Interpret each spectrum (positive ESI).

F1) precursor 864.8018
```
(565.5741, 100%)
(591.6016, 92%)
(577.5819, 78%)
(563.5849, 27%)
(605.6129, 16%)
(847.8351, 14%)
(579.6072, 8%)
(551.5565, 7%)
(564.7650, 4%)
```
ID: The ion is C54H106NO6+. This scan alone may not settle the call. Retention time: 28.5 min.

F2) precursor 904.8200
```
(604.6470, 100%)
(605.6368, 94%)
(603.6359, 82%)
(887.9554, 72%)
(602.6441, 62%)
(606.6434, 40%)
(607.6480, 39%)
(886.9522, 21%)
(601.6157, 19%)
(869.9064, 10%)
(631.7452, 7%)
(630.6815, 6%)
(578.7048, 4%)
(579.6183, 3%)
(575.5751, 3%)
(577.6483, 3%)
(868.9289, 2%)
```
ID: Tentative composition C57H108NO6+. The selected precursor is its M+2 isotope peak. Retention time: 28.3 min.

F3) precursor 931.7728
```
(649.5591, 100%) [C44H73O3+]
(647.5831, 99%)
(627.5684, 82%) [C40H76NaO3+]
(625.6094, 13%)
(648.5264, 12%)
(650.5279, 10%)
(675.6458, 9%)
(628.5995, 8%)
(605.6513, 6%)
```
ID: Likely formula C59H104O6 ([M+Na]+, ion C59H104NaO6+). This scan alone may not settle the call. (p = 0.90). Retention time: 28.1 min.

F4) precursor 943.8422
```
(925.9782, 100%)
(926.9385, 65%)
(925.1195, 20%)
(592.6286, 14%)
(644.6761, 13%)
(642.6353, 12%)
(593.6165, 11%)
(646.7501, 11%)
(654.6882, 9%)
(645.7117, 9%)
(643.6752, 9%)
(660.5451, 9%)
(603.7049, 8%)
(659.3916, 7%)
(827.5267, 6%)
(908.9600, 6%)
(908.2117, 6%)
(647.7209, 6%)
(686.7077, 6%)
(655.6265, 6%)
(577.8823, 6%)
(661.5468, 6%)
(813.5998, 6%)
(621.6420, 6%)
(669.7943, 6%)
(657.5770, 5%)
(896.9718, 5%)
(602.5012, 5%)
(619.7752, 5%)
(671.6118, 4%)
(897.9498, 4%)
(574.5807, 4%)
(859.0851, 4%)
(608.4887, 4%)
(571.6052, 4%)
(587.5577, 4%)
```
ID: Tentative composition C59H111N2O6+. This ion alone may not settle the call. Retention time: 28.2 min.

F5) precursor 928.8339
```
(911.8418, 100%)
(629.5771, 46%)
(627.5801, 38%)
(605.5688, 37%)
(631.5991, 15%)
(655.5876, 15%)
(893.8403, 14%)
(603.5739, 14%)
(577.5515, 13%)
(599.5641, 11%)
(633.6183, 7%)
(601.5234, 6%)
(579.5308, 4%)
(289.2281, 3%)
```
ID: Tentative composition C59H110NO6+. Retention time: 28.4 min.

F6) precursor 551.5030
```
(551.5053, 100%) [C35H67O4+ precursor]
(95.0855, 52%) [C7H11+]
(109.1014, 38%) [C8H13+]
(239.2378, 28%) [C16H31O+]
(123.1171, 22%) [C9H15+]
(97.1012, 16%) [C7H13+]
(137.1330, 10%) [C10H17+]
(111.1170, 6%) [C8H15+]
(221.2271, 5%) [C16H29+]
(151.1486, 4%) [C11H19+]
(165.1644, 3%) [C12H21+]
(125.1327, 3%) [C9H17+]
(179.1800, 1%)
(139.1485, 1%)
```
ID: The ion is C35H67O4+. Likely class: Glycerolipids. (p = 1.00). Retention time: 28.2 min.

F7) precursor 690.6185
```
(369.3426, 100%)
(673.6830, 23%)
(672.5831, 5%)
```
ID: Tentative composition C47H80NO2+. This scan alone may not settle the call. Retention time: 28.2 min.

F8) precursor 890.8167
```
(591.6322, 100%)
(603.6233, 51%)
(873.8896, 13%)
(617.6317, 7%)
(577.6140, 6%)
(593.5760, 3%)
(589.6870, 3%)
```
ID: The ion is C56H108NO6+. This scan alone may not settle the call. (p = 0.98). Retention time: 28.4 min.

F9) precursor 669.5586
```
(301.2151, 100%) [C18H30NaO2+]
(669.5607, 66%) [C45H74NaO2+ precursor]
(369.3531, 13%) [C27H45+]
(302.2182, 11%)
(147.1174, 5%) [C11H15+]
(161.1332, 5%) [C12H17+]
(175.1487, 3%)
(135.1174, 3%)
(109.1015, 3%)
(149.1331, 3%)
(370.3562, 2%)
(95.0856, 2%)
```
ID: Tentatively the lipid CE 18:3 (C45H74O2, [M+Na]+). (p = 0.55). Retention time: 28.0 min.

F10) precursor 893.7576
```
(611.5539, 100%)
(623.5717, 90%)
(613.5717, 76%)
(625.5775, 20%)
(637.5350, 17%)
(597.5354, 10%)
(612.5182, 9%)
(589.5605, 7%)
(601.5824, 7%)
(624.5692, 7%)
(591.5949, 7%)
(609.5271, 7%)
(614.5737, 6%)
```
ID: The ion is C56H102NaO6+. This scan alone may not settle the call. Retention time: 28.0 min.

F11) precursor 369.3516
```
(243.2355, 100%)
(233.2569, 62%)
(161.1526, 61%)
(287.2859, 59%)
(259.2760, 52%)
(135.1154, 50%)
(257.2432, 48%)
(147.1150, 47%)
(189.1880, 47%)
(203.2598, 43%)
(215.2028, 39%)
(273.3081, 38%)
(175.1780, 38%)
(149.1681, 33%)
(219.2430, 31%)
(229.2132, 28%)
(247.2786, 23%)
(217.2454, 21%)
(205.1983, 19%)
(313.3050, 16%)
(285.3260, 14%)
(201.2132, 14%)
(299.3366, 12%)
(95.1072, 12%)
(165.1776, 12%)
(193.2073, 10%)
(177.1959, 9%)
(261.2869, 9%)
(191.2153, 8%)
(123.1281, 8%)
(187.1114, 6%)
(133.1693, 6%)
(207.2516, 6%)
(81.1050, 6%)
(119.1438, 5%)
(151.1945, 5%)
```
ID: The ion is C27H45+. This scan alone may not settle the call. Much of the strong signal is not assigned to this ion. Retention time: 28.2 min.

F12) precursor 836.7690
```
(537.5628, 100%) [C36H73O2+]
(563.5757, 78%) [C38H75O2+]
(577.6027, 45%)
(549.5458, 16%)
(819.7822, 13%)
(591.6091, 11%) [C40H79O2+]
(565.5495, 8%)
(551.5775, 3%)
```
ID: Likely formula C52H98O6 ([M+NH4]+, ion C52H102NO6+). This scan alone may not settle the call. (p = 0.79). Retention time: 27.9 min.

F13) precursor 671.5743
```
(303.2303, 100%) [C18H32NaO2+]
(671.5761, 83%) [C45H76NaO2+ precursor]
(369.3528, 15%) [C27H45+]
(304.2337, 14%)
(161.1330, 5%) [C12H17+]
(147.1173, 5%) [C11H15+]
(370.3561, 4%)
(135.1172, 3%)
(149.1330, 3%)
(175.1487, 3%)
(109.1013, 2%)
(95.0855, 2%)
```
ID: Tentatively the lipid CE 18:2 (C45H76O2, [M+Na]+). (p = 0.57). Retention time: 28.5 min.

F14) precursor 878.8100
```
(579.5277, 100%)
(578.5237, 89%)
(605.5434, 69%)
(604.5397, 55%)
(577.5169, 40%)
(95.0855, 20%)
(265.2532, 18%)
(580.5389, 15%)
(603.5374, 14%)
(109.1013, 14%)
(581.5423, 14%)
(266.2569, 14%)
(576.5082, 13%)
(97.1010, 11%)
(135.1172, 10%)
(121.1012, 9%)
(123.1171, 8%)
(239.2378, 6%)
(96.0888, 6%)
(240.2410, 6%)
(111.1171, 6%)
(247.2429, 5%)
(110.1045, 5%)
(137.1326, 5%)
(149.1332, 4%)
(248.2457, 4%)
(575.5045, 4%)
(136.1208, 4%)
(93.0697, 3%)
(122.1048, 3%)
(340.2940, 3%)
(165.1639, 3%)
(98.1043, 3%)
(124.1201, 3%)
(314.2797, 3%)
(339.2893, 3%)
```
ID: Tentative composition C55H106NO6+. The selected precursor is its M+2 isotope peak. Retention time: 28.3 min.

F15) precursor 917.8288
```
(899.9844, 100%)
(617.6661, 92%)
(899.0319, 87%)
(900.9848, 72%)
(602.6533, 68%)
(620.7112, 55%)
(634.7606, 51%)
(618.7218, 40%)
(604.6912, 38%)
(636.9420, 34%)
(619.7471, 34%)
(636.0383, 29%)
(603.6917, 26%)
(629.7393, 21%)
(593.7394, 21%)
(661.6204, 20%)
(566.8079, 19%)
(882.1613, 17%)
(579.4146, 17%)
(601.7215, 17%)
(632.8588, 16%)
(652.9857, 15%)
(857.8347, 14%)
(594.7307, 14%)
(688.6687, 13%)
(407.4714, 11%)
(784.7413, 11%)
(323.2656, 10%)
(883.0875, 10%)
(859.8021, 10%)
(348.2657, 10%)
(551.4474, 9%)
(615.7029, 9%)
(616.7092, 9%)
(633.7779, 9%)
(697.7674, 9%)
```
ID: Tentative composition C57H109N2O6+. This scan alone may not settle the call. Retention time: 28.2 min.

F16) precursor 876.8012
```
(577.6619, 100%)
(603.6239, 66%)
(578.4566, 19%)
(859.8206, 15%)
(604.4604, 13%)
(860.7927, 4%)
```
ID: The ion is C55H106NO6+. This scan alone may not settle the call. Retention time: 28.1 min.

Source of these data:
Mass spectrometer: LTQ Velos ETD
Run type: pooled QC
Method: LC-MS/MS lipidomics, positive mode
Project: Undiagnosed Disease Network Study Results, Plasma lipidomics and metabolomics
